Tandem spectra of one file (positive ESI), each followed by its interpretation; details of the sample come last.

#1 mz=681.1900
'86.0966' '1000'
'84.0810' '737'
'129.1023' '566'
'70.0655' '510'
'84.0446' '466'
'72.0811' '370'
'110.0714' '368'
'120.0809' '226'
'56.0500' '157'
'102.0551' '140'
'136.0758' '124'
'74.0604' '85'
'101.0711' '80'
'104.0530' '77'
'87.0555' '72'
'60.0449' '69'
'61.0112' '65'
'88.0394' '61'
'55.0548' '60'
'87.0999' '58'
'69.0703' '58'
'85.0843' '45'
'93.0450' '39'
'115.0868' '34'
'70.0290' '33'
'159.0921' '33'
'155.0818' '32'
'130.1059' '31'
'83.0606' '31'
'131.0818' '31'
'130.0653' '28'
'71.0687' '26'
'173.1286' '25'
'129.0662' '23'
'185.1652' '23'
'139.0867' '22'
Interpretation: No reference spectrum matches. No formula scored well. Small ions: 136.0758 C8H10NO+, 129.1023 C6H13N2O+, 120.0809 C8H10N+, 110.0714 C5H8N3+, 102.0551 C4H8NO2+, 101.0711 C4H9N2O+, 88.0394 C3H6NO2+, 87.0555 C3H7N2O+, 86.0966 C5H12N+, 84.0810 C5H10N+, 84.0446 C4H6NO+, 74.0604 C3H8NO+, 72.0811 C4H10N+, 70.0655 C4H8N+, 69.0703 C5H9+, 60.0449 C2H6NO+, 56.0500 C3H6N+, 55.0548 C4H7+. Commonly read as 120.0809 (phenylalanine immonium), 110.0714 (histidine immonium), 86.0966 (leucine or isoleucine immonium), though other structures fit. RT = 4.5 min

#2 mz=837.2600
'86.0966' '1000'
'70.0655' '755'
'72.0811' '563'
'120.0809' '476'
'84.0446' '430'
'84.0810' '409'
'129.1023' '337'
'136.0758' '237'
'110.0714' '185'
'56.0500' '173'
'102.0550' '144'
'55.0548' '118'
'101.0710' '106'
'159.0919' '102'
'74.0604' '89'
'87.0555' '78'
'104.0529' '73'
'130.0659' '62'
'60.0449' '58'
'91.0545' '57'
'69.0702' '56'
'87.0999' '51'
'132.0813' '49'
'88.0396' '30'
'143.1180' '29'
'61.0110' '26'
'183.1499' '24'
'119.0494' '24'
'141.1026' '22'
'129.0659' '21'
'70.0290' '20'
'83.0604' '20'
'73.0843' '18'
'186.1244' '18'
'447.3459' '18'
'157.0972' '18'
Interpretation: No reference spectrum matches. No formula scored well. Small ions: 159.0919 C10H11N2+, 136.0758 C8H10NO+, 130.0659 C9H8N+, 129.1023 C6H13N2O+, 120.0809 C8H10N+, 110.0714 C5H8N3+, 102.0550 C4H8NO2+, 101.0710 C4H9N2O+, 91.0545 C7H7+, 87.0555 C3H7N2O+, 86.0966 C5H12N+, 84.0810 C5H10N+, 84.0446 C4H6NO+, 74.0604 C3H8NO+, 72.0811 C4H10N+, 70.0655 C4H8N+, 69.0702 C5H9+, 60.0449 C2H6NO+, 56.0500 C3H6N+, 55.0548 C4H7+. Commonly read as 136.0758 (tyrosine immonium), 120.0809 (phenylalanine immonium), 110.0714 (histidine immonium), though other structures fit. RT = 5.1 min

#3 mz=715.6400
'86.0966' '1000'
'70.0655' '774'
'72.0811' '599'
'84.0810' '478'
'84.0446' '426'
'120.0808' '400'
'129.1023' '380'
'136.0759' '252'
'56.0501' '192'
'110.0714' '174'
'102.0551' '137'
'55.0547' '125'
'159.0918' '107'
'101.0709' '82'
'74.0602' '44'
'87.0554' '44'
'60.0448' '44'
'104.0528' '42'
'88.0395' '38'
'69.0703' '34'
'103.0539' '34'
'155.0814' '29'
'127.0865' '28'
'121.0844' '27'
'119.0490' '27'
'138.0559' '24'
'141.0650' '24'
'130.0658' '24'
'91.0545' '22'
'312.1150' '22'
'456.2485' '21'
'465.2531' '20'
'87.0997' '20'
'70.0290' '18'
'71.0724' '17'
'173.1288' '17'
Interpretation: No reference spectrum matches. No formula scored well. Small ions: 159.0918 C10H11N2+, 136.0759 C8H10NO+, 129.1023 C6H13N2O+, 120.0808 C8H10N+, 110.0714 C5H8N3+, 102.0551 C4H8NO2+, 101.0709 C4H9N2O+, 86.0966 C5H12N+, 84.0810 C5H10N+, 84.0446 C4H6NO+, 72.0811 C4H10N+, 70.0655 C4H8N+, 56.0501 C3H6N+, 55.0547 C4H7+. Commonly read as 136.0759 (tyrosine immonium), 120.0808 (phenylalanine immonium), 110.0714 (histidine immonium), though other structures fit. RT = 5.0 min

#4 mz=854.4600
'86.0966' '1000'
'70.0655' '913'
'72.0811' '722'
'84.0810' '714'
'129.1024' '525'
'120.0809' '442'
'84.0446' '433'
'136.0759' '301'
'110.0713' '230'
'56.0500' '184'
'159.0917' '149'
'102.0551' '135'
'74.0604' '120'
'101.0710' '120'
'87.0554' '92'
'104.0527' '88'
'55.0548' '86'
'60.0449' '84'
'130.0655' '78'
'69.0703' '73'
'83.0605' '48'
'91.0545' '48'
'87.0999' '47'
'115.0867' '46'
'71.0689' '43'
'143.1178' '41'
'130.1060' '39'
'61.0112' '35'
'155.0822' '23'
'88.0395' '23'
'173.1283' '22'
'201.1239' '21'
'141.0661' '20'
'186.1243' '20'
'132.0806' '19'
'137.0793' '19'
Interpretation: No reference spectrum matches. No formula scored well. Small ions: 159.0917 C10H11N2+, 136.0759 C8H10NO+, 130.0655 C9H8N+, 129.1024 C6H13N2O+, 120.0809 C8H10N+, 110.0713 C5H8N3+, 102.0551 C4H8NO2+, 101.0710 C4H9N2O+, 87.0554 C3H7N2O+, 86.0966 C5H12N+, 84.0810 C5H10N+, 84.0446 C4H6NO+, 74.0604 C3H8NO+, 72.0811 C4H10N+, 70.0655 C4H8N+, 69.0703 C5H9+, 60.0449 C2H6NO+, 56.0500 C3H6N+, 55.0548 C4H7+. Commonly read as 136.0759 (tyrosine immonium), 120.0809 (phenylalanine immonium), 110.0713 (histidine immonium), though other structures fit. RT = 4.6 min

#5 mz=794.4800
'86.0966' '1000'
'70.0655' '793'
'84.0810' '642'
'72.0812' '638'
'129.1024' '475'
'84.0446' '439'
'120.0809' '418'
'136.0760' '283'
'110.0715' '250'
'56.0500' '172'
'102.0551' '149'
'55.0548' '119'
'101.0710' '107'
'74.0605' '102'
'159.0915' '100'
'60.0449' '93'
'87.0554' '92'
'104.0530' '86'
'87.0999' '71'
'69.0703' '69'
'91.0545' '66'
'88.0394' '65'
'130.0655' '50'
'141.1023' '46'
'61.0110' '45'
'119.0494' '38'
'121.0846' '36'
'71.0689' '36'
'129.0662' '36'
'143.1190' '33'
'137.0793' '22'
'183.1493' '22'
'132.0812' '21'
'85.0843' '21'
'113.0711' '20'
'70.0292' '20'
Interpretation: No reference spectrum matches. No formula scored well. Small ions: 159.0915 C10H11N2+, 136.0760 C8H10NO+, 130.0655 C9H8N+, 129.1024 C6H13N2O+, 120.0809 C8H10N+, 110.0715 C5H8N3+, 102.0551 C4H8NO2+, 101.0710 C4H9N2O+, 91.0545 C7H7+, 88.0394 C3H6NO2+, 87.0554 C3H7N2O+, 86.0966 C5H12N+, 84.0810 C5H10N+, 84.0446 C4H6NO+, 74.0605 C3H8NO+, 72.0812 C4H10N+, 70.0655 C4H8N+, 69.0703 C5H9+, 60.0449 C2H6NO+, 56.0500 C3H6N+, 55.0548 C4H7+. Commonly read as 136.0760 (tyrosine immonium), 120.0809 (phenylalanine immonium), 110.0715 (histidine immonium), though other structures fit. RT = 4.7 min

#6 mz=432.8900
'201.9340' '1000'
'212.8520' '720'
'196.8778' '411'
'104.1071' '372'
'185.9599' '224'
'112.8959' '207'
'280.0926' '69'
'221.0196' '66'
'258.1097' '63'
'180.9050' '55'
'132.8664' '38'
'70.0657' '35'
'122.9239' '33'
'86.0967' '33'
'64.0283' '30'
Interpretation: Likely inorganic or metal-containing ion. Estimated probability 0.65. RT = 0.2 min

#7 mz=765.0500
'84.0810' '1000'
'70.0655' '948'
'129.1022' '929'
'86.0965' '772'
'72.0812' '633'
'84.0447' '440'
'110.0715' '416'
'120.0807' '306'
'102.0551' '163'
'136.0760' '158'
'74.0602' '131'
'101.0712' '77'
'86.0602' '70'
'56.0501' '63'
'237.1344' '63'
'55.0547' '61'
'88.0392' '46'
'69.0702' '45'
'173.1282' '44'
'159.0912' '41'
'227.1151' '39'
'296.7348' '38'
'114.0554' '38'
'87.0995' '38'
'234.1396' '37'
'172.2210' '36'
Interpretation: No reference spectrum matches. No formula scored well. Small ions: 136.0760 C8H10NO+, 129.1022 C6H13N2O+, 120.0807 C8H10N+, 110.0715 C5H8N3+, 102.0551 C4H8NO2+, 101.0712 C4H9N2O+, 86.0965 C5H12N+, 86.0602 C4H8NO+, 84.0810 C5H10N+, 84.0447 C4H6NO+, 74.0602 C3H8NO+, 72.0812 C4H10N+, 70.0655 C4H8N+, 56.0501 C3H6N+, 55.0547 C4H7+. Commonly read as 136.0760 (tyrosine immonium), 120.0807 (phenylalanine immonium), 110.0715 (histidine immonium), though other structures fit. RT = 3.7 min

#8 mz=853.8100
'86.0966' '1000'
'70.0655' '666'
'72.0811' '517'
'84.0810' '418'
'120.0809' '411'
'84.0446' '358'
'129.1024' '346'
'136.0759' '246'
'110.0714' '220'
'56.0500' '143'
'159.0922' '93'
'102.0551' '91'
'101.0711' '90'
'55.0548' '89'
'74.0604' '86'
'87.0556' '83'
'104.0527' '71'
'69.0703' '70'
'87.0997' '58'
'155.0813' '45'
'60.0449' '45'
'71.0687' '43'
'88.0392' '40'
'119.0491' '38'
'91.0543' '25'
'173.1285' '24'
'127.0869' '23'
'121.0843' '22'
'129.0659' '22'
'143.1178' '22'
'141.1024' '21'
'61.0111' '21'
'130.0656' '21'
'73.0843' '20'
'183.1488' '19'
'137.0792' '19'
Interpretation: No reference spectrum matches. No formula scored well. Small ions: 159.0922 C10H11N2+, 136.0759 C8H10NO+, 129.1024 C6H13N2O+, 120.0809 C8H10N+, 110.0714 C5H8N3+, 102.0551 C4H8NO2+, 101.0711 C4H9N2O+, 87.0556 C3H7N2O+, 86.0966 C5H12N+, 84.0810 C5H10N+, 84.0446 C4H6NO+, 74.0604 C3H8NO+, 72.0811 C4H10N+, 70.0655 C4H8N+, 69.0703 C5H9+, 56.0500 C3H6N+, 55.0548 C4H7+. Commonly read as 136.0759 (tyrosine immonium), 120.0809 (phenylalanine immonium), 110.0714 (histidine immonium), though other structures fit. RT = 5.0 min

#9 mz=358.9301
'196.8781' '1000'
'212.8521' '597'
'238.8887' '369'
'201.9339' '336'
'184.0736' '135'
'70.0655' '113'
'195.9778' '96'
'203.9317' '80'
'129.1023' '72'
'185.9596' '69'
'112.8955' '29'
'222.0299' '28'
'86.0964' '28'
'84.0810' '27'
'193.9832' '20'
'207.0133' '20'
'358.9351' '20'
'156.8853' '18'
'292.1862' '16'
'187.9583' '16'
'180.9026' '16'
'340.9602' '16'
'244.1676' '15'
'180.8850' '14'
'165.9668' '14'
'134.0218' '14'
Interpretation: Likely inorganic or metal-containing ion. Estimated probability 0.80. RT = 0.2 min

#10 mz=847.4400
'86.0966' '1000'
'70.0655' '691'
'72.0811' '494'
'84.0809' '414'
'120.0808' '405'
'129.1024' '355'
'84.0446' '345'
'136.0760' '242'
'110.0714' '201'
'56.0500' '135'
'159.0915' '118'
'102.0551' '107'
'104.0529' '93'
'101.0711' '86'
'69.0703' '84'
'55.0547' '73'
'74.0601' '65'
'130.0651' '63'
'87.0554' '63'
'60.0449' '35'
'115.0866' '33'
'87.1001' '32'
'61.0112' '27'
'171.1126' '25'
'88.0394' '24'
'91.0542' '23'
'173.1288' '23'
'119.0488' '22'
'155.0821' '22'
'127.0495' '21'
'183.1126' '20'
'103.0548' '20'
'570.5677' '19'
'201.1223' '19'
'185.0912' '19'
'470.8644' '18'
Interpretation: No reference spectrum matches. No formula scored well. Small ions: 159.0915 C10H11N2+, 136.0760 C8H10NO+, 130.0651 C9H8N+, 129.1024 C6H13N2O+, 120.0808 C8H10N+, 110.0714 C5H8N3+, 102.0551 C4H8NO2+, 101.0711 C4H9N2O+, 87.0554 C3H7N2O+, 86.0966 C5H12N+, 84.0809 C5H10N+, 84.0446 C4H6NO+, 74.0601 C3H8NO+, 72.0811 C4H10N+, 70.0655 C4H8N+, 69.0703 C5H9+, 56.0500 C3H6N+, 55.0547 C4H7+. Commonly read as 136.0760 (tyrosine immonium), 120.0808 (phenylalanine immonium), 110.0714 (histidine immonium), though other structures fit. RT = 5.5 min

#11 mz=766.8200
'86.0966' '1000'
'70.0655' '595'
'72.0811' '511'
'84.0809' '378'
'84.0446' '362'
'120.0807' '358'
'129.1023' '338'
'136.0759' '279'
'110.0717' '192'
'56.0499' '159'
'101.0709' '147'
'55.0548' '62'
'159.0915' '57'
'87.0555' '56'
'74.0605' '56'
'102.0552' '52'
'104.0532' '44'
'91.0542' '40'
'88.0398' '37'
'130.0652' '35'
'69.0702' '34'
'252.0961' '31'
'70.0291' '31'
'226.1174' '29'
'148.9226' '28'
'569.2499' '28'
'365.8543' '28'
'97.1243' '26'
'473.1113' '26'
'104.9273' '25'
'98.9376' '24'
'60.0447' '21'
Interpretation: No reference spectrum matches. No formula scored well. Small ions: 159.0915 C10H11N2+, 136.0759 C8H10NO+, 129.1023 C6H13N2O+, 120.0807 C8H10N+, 110.0717 C5H8N3+, 102.0552 C4H8NO2+, 101.0709 C4H9N2O+, 87.0555 C3H7N2O+, 86.0966 C5H12N+, 84.0809 C5H10N+, 84.0446 C4H6NO+, 74.0605 C3H8NO+, 72.0811 C4H10N+, 70.0655 C4H8N+, 56.0499 C3H6N+, 55.0548 C4H7+. Commonly read as 136.0759 (tyrosine immonium), 120.0807 (phenylalanine immonium), 110.0717 (histidine immonium), though other structures fit. RT = 5.6 min

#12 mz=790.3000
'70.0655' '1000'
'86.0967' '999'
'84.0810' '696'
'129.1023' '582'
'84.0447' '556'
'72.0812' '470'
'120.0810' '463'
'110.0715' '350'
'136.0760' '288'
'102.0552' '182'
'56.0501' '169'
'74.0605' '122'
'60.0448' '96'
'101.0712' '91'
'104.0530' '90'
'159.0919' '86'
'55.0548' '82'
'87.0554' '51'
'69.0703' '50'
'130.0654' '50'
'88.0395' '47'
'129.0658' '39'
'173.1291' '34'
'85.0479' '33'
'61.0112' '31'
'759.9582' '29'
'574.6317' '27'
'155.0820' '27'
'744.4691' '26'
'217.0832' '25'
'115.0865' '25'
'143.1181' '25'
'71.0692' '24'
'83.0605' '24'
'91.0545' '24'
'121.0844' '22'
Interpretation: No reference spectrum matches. No formula scored well. Small ions: 159.0919 C10H11N2+, 136.0760 C8H10NO+, 129.1023 C6H13N2O+, 120.0810 C8H10N+, 110.0715 C5H8N3+, 102.0552 C4H8NO2+, 101.0712 C4H9N2O+, 87.0554 C3H7N2O+, 86.0967 C5H12N+, 84.0810 C5H10N+, 84.0447 C4H6NO+, 74.0605 C3H8NO+, 72.0812 C4H10N+, 70.0655 C4H8N+, 69.0703 C5H9+, 60.0448 C2H6NO+, 56.0501 C3H6N+, 55.0548 C4H7+. Commonly read as 136.0760 (tyrosine immonium), 120.0810 (phenylalanine immonium), 110.0715 (histidine immonium), though other structures fit. RT = 4.3 min

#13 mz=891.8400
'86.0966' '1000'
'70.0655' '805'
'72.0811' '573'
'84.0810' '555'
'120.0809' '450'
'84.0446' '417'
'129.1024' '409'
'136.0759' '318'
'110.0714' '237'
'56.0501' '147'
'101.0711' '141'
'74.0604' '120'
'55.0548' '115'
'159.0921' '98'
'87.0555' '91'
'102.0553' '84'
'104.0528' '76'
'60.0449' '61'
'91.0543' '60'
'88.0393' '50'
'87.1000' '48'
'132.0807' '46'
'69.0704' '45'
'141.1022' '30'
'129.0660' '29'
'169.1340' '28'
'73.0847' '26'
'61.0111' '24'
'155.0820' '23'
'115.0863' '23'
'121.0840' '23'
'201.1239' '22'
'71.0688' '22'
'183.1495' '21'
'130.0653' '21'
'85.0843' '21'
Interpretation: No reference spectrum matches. No formula scored well. Small ions: 159.0921 C10H11N2+, 136.0759 C8H10NO+, 129.1024 C6H13N2O+, 120.0809 C8H10N+, 110.0714 C5H8N3+, 102.0553 C4H8NO2+, 101.0711 C4H9N2O+, 91.0543 C7H7+, 87.0555 C3H7N2O+, 86.0966 C5H12N+, 84.0810 C5H10N+, 84.0446 C4H6NO+, 74.0604 C3H8NO+, 72.0811 C4H10N+, 70.0655 C4H8N+, 60.0449 C2H6NO+, 56.0501 C3H6N+, 55.0548 C4H7+. Commonly read as 136.0759 (tyrosine immonium), 120.0809 (phenylalanine immonium), 110.0714 (histidine immonium), though other structures fit. RT = 4.9 min

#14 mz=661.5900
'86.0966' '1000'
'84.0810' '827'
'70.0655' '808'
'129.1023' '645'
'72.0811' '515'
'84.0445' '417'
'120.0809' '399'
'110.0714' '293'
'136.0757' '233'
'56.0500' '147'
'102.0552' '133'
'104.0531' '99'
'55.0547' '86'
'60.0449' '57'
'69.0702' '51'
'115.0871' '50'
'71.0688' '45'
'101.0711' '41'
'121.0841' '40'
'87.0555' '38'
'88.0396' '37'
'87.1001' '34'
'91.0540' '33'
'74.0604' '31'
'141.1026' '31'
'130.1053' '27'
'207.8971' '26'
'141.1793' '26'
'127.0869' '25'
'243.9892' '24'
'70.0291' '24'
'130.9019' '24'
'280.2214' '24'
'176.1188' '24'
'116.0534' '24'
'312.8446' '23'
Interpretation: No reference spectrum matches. Candidate ion formulas, none certain: C41H77N2O4+ (score 0.13, explains 87%). Small ions: 136.0757 C8H10NO+, 129.1023 C6H13N2O+, 120.0809 C8H10N+, 110.0714 C5H8N3+, 102.0552 C4H8NO2+, 86.0966 C5H12N+, 84.0810 C5H10N+, 84.0445 C4H6NO+, 72.0811 C4H10N+, 70.0655 C4H8N+, 69.0702 C5H9+, 60.0449 C2H6NO+, 56.0500 C3H6N+, 55.0547 C4H7+. Commonly read as 136.0757 (tyrosine immonium), 120.0809 (phenylalanine immonium), 110.0714 (histidine immonium), though other structures fit. RT = 4.4 min

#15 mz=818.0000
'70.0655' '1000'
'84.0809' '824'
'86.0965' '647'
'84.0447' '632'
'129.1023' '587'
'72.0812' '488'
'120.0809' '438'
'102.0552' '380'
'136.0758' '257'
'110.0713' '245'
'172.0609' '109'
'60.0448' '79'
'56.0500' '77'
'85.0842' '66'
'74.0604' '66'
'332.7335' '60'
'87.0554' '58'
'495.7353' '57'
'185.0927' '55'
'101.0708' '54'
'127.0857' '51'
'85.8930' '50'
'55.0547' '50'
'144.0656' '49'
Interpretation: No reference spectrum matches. No formula scored well. Small ions: 172.0609 C7H10NO4+, 136.0758 C8H10NO+, 129.1023 C6H13N2O+, 120.0809 C8H10N+, 110.0713 C5H8N3+, 102.0552 C4H8NO2+, 101.0708 C4H9N2O+, 87.0554 C3H7N2O+, 86.0965 C5H12N+, 84.0809 C5H10N+, 84.0447 C4H6NO+, 74.0604 C3H8NO+, 72.0812 C4H10N+, 70.0655 C4H8N+, 60.0448 C2H6NO+, 56.0500 C3H6N+, 55.0547 C4H7+. Commonly read as 136.0758 (tyrosine immonium), 120.0809 (phenylalanine immonium), 110.0713 (histidine immonium), though other structures fit. RT = 3.7 min

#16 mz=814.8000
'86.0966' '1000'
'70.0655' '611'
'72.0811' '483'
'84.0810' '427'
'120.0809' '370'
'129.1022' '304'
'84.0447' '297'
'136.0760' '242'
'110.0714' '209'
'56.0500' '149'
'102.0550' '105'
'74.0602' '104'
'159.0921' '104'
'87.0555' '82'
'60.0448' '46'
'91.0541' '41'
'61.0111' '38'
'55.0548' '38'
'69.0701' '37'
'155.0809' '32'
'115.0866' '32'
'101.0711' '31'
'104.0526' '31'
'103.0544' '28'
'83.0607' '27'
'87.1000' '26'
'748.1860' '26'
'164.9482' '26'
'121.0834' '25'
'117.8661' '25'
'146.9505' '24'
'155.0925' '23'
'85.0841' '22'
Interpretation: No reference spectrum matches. No formula scored well. Small ions: 159.0921 C10H11N2+, 136.0760 C8H10NO+, 129.1022 C6H13N2O+, 120.0809 C8H10N+, 110.0714 C5H8N3+, 102.0550 C4H8NO2+, 87.0555 C3H7N2O+, 86.0966 C5H12N+, 84.0810 C5H10N+, 84.0447 C4H6NO+, 74.0602 C3H8NO+, 72.0811 C4H10N+, 70.0655 C4H8N+, 56.0500 C3H6N+. Commonly read as 136.0760 (tyrosine immonium), 120.0809 (phenylalanine immonium), 110.0714 (histidine immonium), though other structures fit. RT = 5.6 min

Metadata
Sample origin: Mus musculus
Mass spectrometer: Q Exactive
Method: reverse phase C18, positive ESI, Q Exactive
Extract: methanol-water (1:1)
Title: ABX 3D Mouse Plates 1-16
Tags: 3DMouse
Accession: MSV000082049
